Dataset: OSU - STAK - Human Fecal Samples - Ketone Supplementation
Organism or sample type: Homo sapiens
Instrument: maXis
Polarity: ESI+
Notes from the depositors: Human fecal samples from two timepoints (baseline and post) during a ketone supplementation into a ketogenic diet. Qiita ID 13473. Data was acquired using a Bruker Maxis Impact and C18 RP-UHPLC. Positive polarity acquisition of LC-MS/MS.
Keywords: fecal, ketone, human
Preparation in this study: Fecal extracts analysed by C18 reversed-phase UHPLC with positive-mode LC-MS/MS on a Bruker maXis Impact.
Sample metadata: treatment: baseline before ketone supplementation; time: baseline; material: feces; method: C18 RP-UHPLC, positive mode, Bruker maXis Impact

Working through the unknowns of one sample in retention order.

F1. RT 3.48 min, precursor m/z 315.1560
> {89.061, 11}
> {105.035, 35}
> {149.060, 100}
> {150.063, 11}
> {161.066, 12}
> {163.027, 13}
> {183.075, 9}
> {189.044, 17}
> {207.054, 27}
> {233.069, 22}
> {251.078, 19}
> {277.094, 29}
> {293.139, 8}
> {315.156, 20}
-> Best ion formula, uncertain: C17H24NaO4+.

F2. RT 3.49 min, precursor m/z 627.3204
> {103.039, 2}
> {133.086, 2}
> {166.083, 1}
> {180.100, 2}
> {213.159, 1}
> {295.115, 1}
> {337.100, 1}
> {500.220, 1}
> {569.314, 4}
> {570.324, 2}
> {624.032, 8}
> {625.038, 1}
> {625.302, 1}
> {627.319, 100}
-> Low-mass fragments fit 133.086 C6H13O3+, 103.039 C4H7O3+. Often a marker: 133.086 (polyethylene glycol unit); isomers are possible.

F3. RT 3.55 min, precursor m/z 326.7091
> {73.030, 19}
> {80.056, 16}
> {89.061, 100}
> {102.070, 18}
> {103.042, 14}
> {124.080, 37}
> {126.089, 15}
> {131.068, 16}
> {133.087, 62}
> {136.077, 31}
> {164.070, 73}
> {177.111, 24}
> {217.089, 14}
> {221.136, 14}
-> Unassigned.

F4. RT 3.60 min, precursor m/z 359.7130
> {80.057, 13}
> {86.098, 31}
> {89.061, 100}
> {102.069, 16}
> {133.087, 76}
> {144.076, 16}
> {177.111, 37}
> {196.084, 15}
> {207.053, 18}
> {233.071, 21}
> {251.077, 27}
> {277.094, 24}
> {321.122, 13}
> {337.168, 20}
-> Low-mass fragments fit 144.076 C5H10N3O2+.

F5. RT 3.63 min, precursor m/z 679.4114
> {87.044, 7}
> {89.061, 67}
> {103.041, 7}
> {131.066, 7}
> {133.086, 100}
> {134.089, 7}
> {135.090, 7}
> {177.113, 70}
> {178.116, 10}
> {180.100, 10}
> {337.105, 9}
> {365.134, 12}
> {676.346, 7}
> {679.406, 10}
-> Best ion formula, uncertain: C30H63O16+. This ion alone may not settle the call.

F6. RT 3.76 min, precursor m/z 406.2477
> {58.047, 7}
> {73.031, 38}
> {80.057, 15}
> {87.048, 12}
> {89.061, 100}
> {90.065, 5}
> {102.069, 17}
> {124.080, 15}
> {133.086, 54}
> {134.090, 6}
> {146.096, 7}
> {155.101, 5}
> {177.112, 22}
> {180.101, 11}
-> Low-mass fragments fit 146.096 C10H12N+, 133.086 C6H13O3+. Often a marker: 133.086 (polyethylene glycol unit); isomers are possible.

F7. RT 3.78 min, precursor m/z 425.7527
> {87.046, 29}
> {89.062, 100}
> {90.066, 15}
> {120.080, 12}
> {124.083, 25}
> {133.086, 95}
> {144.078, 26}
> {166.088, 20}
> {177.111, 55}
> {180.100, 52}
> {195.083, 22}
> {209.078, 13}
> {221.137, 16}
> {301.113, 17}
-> Low-mass fragments fit 120.080 C8H10N+.

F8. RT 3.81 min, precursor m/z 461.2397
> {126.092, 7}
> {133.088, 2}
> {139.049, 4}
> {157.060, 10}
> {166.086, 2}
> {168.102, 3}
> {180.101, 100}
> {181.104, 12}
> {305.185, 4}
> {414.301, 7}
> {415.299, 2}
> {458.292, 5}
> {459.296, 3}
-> Low-mass fragments fit 157.060 C6H9N2O3+, 126.092 C7H12NO+.

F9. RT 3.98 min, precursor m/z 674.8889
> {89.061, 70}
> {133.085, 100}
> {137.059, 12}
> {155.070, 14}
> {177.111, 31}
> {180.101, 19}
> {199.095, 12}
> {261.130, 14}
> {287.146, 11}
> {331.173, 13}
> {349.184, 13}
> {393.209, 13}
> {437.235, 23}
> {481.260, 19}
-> Unassigned.

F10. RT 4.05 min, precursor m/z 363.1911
> {109.103, 2}
> {138.065, 2}
> {160.076, 5}
> {163.075, 3}
> {192.101, 7} C11H14NO2+
> {202.085, 3}
> {206.079, 2}
> {218.076, 2}
> {220.096, 82} C12H14NO3+
> {221.100, 10}
> {238.107, 100} C12H16NO4+
> {239.110, 16}
-> Best ion formula, uncertain: C19H27N2O5+. (p = 0.73)

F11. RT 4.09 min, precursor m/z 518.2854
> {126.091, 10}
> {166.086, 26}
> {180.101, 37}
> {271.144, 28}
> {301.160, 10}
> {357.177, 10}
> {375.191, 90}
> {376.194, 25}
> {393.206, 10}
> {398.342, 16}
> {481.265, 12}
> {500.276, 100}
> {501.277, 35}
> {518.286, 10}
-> Precursor loses H2O to 500.276.

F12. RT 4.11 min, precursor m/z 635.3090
> {180.101, 8} C10H14NO2+
> {343.128, 19} C18H19N2O5+
> {343.168, 3}
> {344.131, 4}
> {344.169, 2}
> {450.204, 2}
> {508.200, 2}
> {510.224, 100}
> {511.226, 32}
> {512.226, 6}
> {635.310, 33} C34H43N4O8+ precursor
-> Likely formula C34H42N4O8 ([M+H]+, ion C34H43N4O8+). This scan alone may not settle the call. (p = 0.73)

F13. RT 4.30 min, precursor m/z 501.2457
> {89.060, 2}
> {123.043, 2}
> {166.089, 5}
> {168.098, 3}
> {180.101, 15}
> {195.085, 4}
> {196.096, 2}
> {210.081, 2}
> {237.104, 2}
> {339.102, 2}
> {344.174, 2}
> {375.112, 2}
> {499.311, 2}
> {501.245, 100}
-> The ion is C26H38NaO8+. This ion alone may not settle the call.

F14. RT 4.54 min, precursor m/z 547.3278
> {299.174, 100} C18H23N2O2+
> {300.178, 28}
> {301.187, 8} C13H25N4O4+
> {422.243, 7} C25H32N3O3+
> {423.251, 9} C27H35O4+
> {424.258, 10} C25H34N3O3+
> {425.264, 2}
> {426.274, 6} C25H36N3O3+
> {547.333, 10} C32H43N4O4+ precursor
-> Likely formula C32H42N4O4 ([M+H]+, ion C32H43N4O4+). (p = 0.80)

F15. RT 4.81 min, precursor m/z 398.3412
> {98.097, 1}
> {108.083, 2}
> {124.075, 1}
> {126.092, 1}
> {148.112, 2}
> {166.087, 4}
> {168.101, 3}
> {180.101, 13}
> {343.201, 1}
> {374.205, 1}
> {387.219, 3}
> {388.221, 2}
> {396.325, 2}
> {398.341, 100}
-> Best ion formula, uncertain: C27H44NO+. This scan alone may not settle the call.
